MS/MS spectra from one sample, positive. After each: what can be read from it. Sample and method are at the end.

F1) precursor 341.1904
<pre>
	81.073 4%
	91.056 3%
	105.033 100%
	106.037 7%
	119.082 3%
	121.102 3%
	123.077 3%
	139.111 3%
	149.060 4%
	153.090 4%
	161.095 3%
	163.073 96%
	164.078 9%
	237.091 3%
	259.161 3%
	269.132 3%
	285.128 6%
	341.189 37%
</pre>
Candidate ion formulas, none certain: C17H29N2O3S+ (score 0.38, explains 86%). Retention time: 5.9 min.

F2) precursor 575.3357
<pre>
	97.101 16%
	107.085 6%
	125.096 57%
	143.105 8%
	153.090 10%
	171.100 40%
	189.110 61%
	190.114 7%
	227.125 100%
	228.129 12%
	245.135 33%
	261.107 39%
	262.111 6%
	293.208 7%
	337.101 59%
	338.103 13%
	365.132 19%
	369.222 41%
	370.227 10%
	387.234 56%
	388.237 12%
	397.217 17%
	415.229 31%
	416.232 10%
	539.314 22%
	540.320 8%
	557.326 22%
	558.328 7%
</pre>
Ion formula probably C29H51O11+. Retention time: 5.7 min.
Assigned peaks: 557.326 C29H49O10+ (H2O lost) | 415.229 C21H35O8+ (C8H16O3 lost) | 397.217 C21H33O7+ (C8H18O4 lost) | 387.234 C20H35O7+ (C9H16O4 lost) | 293.208 C18H29O3+ | 245.135 C12H21O5+ | 227.125 C12H19O4+ | 189.110 C9H17O4+ | 171.100 C9H15O3+ | 153.090 C9H13O2+ | 125.096 C8H13O+ | 107.085 C8H11+ | 97.101 C7H13+

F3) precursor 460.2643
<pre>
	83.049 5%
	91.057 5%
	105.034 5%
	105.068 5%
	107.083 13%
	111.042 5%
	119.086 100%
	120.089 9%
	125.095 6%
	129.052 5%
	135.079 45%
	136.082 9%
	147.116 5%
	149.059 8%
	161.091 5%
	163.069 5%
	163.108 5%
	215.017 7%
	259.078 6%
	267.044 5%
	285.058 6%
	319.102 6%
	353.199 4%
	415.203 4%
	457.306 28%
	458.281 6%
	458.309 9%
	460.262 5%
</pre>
Ion formula probably C26H38NO6+. A better scan would help confirm this. Retention time: 5.8 min.
Assigned peaks: 149.059 C9H9O2+ | 147.116 C11H15+ | 135.079 C9H11O+ | 125.095 C8H13O+ | 119.086 C9H11+ | 105.068 C8H9+ | 105.034 C7H5O+ | 83.049 C5H7O+

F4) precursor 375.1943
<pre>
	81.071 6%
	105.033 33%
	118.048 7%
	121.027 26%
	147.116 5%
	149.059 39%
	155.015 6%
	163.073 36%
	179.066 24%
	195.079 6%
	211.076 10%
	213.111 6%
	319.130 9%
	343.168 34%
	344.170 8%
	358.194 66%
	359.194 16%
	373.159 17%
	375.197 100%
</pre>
Mass differences fit CH4O to 343.168, C4H8 to 319.130. Fragments with one fitting formula: 118.048 C4H8NO3+, 81.071 C6H9+. Candidate ion formulas, none certain: C17H31N2O5S+ (score 0.10, explains 85%); C23H28NaO3+ (score 0.09, explains 80%). Retention time: 5.9 min.

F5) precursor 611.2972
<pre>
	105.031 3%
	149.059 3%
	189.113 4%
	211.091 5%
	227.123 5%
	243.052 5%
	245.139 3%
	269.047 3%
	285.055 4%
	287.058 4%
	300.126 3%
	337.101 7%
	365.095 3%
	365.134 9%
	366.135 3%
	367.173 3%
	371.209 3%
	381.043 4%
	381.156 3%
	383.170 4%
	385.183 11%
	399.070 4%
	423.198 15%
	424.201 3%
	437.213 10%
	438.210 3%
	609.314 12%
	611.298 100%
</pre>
Ion formula probably C29H48NaO12+. Retention time: 5.7 min.
Assigned peaks: 611.298 C29H48NaO12+ precursor | 371.209 C19H31O7+ | 245.139 C12H21O5+ | 243.052 C10H11O7+ | 227.123 C10H20NaO4+ | 189.113 C9H17O4+ | 105.031 C5H6NaO+

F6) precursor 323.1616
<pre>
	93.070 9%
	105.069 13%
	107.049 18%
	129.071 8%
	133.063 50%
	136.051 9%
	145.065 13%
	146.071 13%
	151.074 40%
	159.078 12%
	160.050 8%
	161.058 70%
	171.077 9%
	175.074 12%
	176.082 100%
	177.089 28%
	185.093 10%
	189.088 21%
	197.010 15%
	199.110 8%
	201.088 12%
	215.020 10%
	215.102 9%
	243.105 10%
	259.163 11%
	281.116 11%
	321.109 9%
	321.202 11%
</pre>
Ion formula probably C21H23O3+. A better scan would help confirm this. Retention time: 5.9 min.
Assigned peaks: 281.116 C18H17O3+ (C3H6 lost) | 199.110 C14H15O+ (C7H8O2 lost) | 175.074 C11H11O2+ (C10H12O lost) | 161.058 C10H9O2+ (C11H14O lost) | 151.074 C9H11O2+ (C12H12O lost) | 145.065 C10H9O+ (C11H14O2 lost) | 133.063 C9H9O+ (C12H14O2 lost) | 129.071 C10H9+ (C11H14O3 lost) | 107.049 C7H7O+ | 105.069 C8H9+ | 93.070 C7H9+

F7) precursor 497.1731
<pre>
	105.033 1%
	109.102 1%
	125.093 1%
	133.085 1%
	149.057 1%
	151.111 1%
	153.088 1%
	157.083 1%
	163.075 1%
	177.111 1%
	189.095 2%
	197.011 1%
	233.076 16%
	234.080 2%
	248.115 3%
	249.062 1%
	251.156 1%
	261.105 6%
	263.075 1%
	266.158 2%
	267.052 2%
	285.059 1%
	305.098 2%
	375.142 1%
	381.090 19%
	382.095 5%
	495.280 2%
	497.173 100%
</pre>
Likely formula C25H30O9 ([M+Na]+, ion C25H30NaO9+). Retention time: 5.7 min.
Assigned peaks: 497.173 C25H30NaO9+ precursor | 381.090 C19H18NaO7+ (C6H12O2 lost) | 305.098 C14H18NaO6+ (C11H12O3 lost) | 267.052 C12H11O7+ | 249.062 C9H13O8+ | 233.076 C11H14NaO4+ | 177.111 C8H17O4+ | 163.075 C10H11O2+ | 157.083 C6H14NaO3+ | 153.088 C7H14NaO2+ | 149.057 C7H10NaO2+ | 133.085 C6H13O3+ | 125.093 C6H14NaO+ | 109.102 C8H13+ | 105.033 C7H5O+

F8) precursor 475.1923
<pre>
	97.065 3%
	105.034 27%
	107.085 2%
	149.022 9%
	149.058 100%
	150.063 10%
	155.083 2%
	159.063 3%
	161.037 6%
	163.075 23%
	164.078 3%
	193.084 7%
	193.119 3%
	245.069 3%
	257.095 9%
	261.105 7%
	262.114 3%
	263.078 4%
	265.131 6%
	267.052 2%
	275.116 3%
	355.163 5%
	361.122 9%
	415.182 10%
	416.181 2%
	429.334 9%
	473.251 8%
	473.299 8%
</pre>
Likely formula C25H30O9 ([M+H]+, ion C25H31O9+). This ion alone may not settle the call. Retention time: 5.7 min.
Assigned peaks: 265.131 C11H21O7+ | 263.078 C10H15O8+ | 257.095 C19H13O+ | 193.084 C11H13O3+ | 163.075 C10H11O2+ | 149.058 C9H9O2+ | 149.022 C8H5O3+ | 105.034 C7H5O+

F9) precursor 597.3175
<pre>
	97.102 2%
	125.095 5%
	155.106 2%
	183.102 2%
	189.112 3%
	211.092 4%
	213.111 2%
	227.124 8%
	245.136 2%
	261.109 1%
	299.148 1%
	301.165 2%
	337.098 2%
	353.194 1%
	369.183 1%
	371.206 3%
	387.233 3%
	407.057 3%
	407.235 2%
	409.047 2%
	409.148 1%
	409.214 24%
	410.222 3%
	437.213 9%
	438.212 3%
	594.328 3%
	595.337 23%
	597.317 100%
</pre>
The ion is C29H50NaO11+. A better scan would help confirm this. Retention time: 5.7 min.

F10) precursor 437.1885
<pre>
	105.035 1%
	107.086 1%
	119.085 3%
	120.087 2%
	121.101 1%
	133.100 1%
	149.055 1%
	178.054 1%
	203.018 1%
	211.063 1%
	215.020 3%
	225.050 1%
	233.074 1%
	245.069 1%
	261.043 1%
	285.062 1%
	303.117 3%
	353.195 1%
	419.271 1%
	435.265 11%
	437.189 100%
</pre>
Ion formula probably C24H30NaO6+. A better scan would help confirm this. Retention time: 5.8 min.

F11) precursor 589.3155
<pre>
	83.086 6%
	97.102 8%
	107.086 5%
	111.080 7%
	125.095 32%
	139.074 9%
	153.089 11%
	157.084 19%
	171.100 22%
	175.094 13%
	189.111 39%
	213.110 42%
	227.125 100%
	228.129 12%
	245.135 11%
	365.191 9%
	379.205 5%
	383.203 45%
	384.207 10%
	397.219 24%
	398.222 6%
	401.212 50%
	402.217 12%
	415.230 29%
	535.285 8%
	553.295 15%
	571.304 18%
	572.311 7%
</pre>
Ion formula probably C29H49O12+. This ion alone may not settle the call. Retention time: 5.6 min.
Assigned peaks: 571.304 C29H47O11+ (H2O lost) | 553.295 C29H45O10+ (2 H2O lost) | 535.285 C29H43O9+ (3 H2O lost) | 415.230 C21H35O8+ (C8H14O4 lost) | 401.212 C20H33O8+ (C9H16O4 lost) | 397.219 C21H33O7+ (C8H16O5 lost) | 383.203 C20H31O7+ | 365.191 C20H29O6+ | 245.135 C19H17+ | 227.125 C12H19O4+ | 213.110 C11H17O4+ | 189.111 C9H17O4+ | 171.100 C9H15O3+ | 157.084 C8H13O3+ | 153.089 C9H13O2+ | 139.074 C8H11O2+ | 125.095 C8H13O+ | 111.080 C7H11O+ | 107.086 C8H11+ | 97.102 C7H13+ | 83.086 C6H11+

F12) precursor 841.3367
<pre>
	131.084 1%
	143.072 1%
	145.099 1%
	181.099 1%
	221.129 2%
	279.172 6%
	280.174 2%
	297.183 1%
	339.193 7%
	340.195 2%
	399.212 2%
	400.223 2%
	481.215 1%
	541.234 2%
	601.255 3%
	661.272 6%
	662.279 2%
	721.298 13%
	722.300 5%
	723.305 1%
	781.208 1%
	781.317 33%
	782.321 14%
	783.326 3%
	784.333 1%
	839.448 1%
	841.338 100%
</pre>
Mass differences fit C2H4O2 to 781.317, C6H12O6 to 661.272. Retention time: 5.7 min.

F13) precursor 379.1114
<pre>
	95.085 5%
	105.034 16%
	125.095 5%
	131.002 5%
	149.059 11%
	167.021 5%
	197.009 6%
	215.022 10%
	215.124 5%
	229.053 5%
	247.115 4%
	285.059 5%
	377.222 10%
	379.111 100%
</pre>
Ion formula probably C20H20NaO6+. A better scan would help confirm this. Retention time: 5.6 min.

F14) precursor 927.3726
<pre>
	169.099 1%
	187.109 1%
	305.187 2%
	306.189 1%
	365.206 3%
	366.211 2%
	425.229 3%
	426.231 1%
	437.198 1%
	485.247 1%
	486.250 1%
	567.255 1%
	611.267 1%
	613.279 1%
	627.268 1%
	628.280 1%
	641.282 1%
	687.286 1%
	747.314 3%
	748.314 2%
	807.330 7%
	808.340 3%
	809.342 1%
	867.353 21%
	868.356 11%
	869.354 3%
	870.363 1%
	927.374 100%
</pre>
Mass differences fit C2H4O2 to 867.353, C6H12O6 to 747.314. Retention time: 5.9 min.

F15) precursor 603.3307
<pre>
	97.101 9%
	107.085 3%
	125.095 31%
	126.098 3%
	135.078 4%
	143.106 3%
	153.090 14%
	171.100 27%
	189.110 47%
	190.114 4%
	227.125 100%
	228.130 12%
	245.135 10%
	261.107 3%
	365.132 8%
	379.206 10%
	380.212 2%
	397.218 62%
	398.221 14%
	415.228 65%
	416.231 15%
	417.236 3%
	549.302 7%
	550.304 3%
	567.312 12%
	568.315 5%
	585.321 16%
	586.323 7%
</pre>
Ion formula probably C30H51O12+. This ion alone may not settle the call. Retention time: 5.8 min.
Assigned peaks: 585.321 C30H49O11+ (H2O lost) | 567.312 C30H47O10+ (2 H2O lost) | 549.302 C30H45O9+ (3 H2O lost) | 415.228 C21H35O8+ (C9H16O4 lost) | 397.218 C21H33O7+ | 227.125 C12H19O4+ | 189.110 C9H17O4+ | 171.100 C9H15O3+ | 153.090 C9H13O2+ | 125.095 C8H13O+ | 97.101 C7H13+

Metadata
Sample origin: Homo sapiens
Instrument: maXis
Preparation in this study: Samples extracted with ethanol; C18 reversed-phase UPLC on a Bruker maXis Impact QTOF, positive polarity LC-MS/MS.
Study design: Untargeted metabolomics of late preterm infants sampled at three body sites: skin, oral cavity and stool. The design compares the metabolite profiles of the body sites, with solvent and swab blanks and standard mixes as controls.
Method: C18 RP-UPLC maXis Impact positive mode
Material: oral cavity swab
Clinical group: healthy late preterm infant
